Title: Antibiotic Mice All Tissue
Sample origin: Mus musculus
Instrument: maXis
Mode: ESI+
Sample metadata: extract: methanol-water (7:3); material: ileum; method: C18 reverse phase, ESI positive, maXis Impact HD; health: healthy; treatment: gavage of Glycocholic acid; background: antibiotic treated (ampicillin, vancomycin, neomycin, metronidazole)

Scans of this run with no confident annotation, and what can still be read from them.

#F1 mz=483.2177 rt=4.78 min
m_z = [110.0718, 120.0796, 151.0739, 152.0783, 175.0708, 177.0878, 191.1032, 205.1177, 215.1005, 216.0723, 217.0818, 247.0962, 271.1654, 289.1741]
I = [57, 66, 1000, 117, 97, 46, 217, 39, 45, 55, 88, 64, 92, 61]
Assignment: Tentative formulas, best first: C19H35N2O12+ (score 0.24, explains 94%). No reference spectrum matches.

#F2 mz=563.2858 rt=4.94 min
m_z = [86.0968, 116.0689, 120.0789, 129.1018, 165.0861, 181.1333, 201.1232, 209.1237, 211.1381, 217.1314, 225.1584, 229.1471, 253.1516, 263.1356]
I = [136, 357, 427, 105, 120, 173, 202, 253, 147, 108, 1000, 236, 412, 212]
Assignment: Small ions: 86.0968 C5H12N+. No formula scored well. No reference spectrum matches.

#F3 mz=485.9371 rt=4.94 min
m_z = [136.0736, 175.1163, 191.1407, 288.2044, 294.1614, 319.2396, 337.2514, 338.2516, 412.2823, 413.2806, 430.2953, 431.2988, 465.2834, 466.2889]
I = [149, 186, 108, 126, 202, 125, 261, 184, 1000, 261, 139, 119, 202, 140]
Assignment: No formula scored well. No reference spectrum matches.

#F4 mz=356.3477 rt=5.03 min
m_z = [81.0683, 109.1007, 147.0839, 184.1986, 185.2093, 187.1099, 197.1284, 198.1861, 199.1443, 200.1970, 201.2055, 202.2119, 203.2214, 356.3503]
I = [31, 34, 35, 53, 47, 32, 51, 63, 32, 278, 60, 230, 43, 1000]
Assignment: Small ions: 109.1007 C8H13+. No formula scored well. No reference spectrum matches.

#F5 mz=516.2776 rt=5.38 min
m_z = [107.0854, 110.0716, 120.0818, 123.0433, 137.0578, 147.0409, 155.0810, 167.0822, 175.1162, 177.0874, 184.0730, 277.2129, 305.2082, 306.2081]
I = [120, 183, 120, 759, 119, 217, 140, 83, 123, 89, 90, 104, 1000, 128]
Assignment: Small ions: 107.0854 C8H11+. No formula scored well. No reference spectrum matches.

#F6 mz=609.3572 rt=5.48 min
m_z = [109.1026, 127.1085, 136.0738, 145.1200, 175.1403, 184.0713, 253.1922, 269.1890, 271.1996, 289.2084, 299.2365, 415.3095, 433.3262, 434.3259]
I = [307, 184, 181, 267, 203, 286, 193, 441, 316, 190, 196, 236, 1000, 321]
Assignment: Losses from the precursor: C6H8O6 to 433.3262. No formula scored well. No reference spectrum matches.

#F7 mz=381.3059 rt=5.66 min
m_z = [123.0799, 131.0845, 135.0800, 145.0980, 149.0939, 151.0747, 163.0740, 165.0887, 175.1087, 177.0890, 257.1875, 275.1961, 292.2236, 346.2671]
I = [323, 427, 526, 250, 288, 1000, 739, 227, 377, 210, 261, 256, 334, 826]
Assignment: Losses from the precursor: H2O + NH3 to 346.2671. No formula scored well. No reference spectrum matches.

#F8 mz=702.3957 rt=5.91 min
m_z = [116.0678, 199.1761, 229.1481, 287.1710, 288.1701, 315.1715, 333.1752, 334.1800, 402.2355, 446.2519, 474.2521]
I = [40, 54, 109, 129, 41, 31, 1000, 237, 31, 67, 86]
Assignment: No formula scored well. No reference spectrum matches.

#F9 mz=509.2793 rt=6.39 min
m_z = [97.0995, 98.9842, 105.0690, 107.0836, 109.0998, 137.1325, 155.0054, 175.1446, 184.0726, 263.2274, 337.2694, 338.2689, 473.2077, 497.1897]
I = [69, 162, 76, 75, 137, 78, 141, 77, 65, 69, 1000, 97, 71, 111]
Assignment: Small ions: 137.1325 C10H17+. No formula scored well. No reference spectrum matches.

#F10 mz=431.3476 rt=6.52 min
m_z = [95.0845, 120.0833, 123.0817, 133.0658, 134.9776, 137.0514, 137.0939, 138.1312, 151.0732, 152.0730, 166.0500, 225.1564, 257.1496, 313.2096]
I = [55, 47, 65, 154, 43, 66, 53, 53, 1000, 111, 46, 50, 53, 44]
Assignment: Tentative composition C28H47O3+. A better scan would help confirm this. Much of the strong signal is not assigned to this ion.

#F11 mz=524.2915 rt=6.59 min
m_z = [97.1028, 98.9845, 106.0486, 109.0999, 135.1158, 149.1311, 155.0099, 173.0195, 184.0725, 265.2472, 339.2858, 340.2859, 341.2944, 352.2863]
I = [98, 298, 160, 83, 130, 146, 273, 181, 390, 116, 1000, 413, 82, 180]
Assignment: Small ions: 106.0486 C3H8NO3+. No formula scored well. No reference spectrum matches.

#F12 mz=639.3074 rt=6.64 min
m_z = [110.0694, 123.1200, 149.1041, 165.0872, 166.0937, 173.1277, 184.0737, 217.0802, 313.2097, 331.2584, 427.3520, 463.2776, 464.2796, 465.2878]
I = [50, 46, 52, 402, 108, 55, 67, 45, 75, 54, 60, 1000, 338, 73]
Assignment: Tentative composition C34H48NaO10+. A better scan would help confirm this. Confidence 0.77.
Assigned peaks: 165.0872 C8H14NaO2+; 331.2584 C20H36NaO2+; 463.2776 C28H40NaO4+

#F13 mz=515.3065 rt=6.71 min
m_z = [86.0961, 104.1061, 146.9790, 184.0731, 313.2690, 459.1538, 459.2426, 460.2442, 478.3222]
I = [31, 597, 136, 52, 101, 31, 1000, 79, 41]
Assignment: Losses from the precursor: C4H8 to 459.2426. Small ions: 104.1061 C5H14NO+. Possible markers: 104.1061 (choline). No formula scored well. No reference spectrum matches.

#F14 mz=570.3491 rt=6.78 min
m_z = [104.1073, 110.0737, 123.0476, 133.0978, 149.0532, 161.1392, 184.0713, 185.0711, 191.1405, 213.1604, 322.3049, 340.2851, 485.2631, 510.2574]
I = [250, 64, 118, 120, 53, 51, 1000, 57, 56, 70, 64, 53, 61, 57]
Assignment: Small ions: 161.1392 C6H17N4O+, 104.1073 C5H14NO+. Possible markers: 104.1073 (choline). No formula scored well. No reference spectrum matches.

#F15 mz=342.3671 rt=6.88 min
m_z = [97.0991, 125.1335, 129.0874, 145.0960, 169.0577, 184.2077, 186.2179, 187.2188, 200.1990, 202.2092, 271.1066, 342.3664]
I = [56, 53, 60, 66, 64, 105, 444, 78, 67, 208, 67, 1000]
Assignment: Small ions: 125.1335 C9H17+. No formula scored well. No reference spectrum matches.
